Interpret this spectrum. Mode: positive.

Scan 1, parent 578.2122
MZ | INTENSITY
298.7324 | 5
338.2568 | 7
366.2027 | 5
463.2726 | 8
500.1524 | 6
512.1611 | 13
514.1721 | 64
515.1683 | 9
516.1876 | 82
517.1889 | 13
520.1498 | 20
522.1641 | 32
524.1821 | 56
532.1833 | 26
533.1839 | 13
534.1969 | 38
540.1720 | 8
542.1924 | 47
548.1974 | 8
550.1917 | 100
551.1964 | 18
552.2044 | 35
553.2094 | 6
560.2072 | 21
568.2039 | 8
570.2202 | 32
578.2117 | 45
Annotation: Precursor loses 2 H2O to 542.1924, 3 H2O to 524.1821. No confident formula. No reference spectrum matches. tR 5.9 min.

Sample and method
Sample origin: Alteromonas
MS platform: Q Exactive
Preparation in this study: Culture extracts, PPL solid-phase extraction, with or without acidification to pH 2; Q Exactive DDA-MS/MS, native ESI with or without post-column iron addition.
Genotype: wild type
Method: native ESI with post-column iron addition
Medium: iron-free medium
Extract: PPL SPE, acidified to pH 2
Title: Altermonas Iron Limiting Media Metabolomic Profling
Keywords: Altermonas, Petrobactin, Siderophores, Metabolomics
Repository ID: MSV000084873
